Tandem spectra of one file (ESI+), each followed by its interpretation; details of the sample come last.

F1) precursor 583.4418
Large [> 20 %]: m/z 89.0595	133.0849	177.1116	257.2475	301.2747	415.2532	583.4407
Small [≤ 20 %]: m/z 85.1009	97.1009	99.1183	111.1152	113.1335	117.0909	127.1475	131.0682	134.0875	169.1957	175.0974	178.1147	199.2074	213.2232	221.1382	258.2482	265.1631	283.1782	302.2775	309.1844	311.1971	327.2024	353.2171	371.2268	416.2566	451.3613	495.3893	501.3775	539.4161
[M+H]+ of C30H62O10; a weak lead is Polidocanol, CCCCCCCCCCCCOCCOCCOCCOCCOCCOCCOCCOCCOCCO or something close to it. Likely class: Organooxygen compounds. (p = 0.58). Observed at 6.4 min.
Structure candidates for C30H62O10 [M+H]+, most likely first: Polidocanol, CCCCCCCCCCCCOCCOCCOCCOCCOCCOCCOCCOCCOCCO 0.58; not listed 0.42
Peak assignments: 583.4407 precursor; 539.4161 C28H59O9+ (C2H4O lost); 501.3775 C28H53O7+ (C2H10O3 lost); 495.3893 C26H55O8+ (C4H8O2 lost); 451.3613 C24H51O7+; 415.2532 C18H39O10+; 371.2268 C16H35O9+; 353.2171 C16H33O8+; 327.2024 C14H31O8+; 301.2747 C18H37O3+; 265.1631 C12H25O6+; 257.2475 C16H33O2+; 221.1382 C10H21O5+; 177.1116 C8H17O4+; 133.0849 C6H13O3+; 127.1475 C9H19+; 117.0909 C6H13O2+; 97.1009 C7H13+; 89.0595 C4H9O2+; 85.1009 C6H13+

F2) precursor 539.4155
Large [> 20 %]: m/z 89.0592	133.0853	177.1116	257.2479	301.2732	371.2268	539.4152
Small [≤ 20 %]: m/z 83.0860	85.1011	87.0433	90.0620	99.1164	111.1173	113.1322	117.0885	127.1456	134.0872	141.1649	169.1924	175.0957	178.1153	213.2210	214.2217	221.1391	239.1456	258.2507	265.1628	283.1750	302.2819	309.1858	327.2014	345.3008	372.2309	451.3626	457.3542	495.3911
[M+H]+ of C28H58O9; a weak lead is Octaethylene glycol monododecyl ether, CCCCCCCCCCCCOCCOCCOCCOCCOCCOCCOCCOCCO or something close to it. Likely class: Organooxygen compounds. (p = 0.51). Observed at 6.4 min.
Structure candidates for C28H58O9 [M+H]+, most likely first: Octaethylene glycol monododecyl ether, CCCCCCCCCCCCOCCOCCOCCOCCOCCOCCOCCOCCO 0.51; not listed 0.49
Peak assignments: 539.4152 precursor; 451.3626 C24H51O7+ (C4H8O2 lost); 371.2268 C16H35O9+; 327.2014 C14H31O8+; 301.2732 C18H37O3+; 283.1750 C12H27O7+; 265.1628 C12H25O6+; 257.2479 C16H33O2+; 213.2210 C14H29O+; 177.1116 C8H17O4+; 133.0853 C6H13O3+; 113.1322 C8H17+; 99.1164 C7H15+; 89.0592 C4H9O2+; 85.1011 C6H13+

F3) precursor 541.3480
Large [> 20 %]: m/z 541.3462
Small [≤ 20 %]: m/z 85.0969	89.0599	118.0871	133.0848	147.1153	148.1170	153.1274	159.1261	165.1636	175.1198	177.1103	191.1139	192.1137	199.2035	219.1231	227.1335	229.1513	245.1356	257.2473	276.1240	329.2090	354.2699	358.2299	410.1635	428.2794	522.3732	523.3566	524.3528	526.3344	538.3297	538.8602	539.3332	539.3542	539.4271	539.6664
Low-mass fragments fit 165.1636 C12H21+, 153.1274 C10H17O+, 89.0599 C4H9O2+. Observed at 6.5 min.

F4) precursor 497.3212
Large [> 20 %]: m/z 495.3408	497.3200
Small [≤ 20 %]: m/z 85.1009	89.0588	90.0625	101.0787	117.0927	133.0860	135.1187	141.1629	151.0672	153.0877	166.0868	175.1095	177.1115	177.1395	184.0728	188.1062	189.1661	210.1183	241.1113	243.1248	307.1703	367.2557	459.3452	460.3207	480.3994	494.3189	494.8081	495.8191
Low-mass fragments fit 166.0868 C9H12NO2+, 141.1629 C10H21+, 133.0860 C6H13O3+, 89.0588 C4H9O2+, 85.1009 C6H13+. Observed at 6.5 min.

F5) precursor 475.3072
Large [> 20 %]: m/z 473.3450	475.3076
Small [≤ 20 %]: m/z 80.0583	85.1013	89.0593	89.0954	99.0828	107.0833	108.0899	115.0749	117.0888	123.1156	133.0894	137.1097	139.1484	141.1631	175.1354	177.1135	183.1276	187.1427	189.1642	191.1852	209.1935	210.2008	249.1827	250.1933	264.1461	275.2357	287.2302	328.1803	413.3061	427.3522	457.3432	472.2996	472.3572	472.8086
Low-mass fragments fit 141.1631 C10H21+, 85.1013 C6H13+. Observed at 6.5 min.

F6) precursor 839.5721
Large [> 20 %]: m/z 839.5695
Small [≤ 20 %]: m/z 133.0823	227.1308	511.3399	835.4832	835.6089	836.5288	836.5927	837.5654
Tentative composition C41H84NaO15+. Another ion of the same compound would help confirm this. Observed at 6.6 min.

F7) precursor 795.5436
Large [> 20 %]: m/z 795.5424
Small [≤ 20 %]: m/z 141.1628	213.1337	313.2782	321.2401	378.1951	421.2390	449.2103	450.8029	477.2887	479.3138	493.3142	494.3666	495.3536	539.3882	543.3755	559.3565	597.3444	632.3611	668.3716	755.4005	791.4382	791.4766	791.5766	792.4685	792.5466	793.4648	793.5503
Tentative composition C39H80NaO14+. Another ion of the same compound would help confirm this. Observed at 6.6 min.

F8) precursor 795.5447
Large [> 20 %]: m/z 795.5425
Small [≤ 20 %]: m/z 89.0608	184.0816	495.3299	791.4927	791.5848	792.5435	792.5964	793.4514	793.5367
Tentative composition C39H80NaO14+. Another ion of the same compound would help confirm this. Observed at 6.6 min.
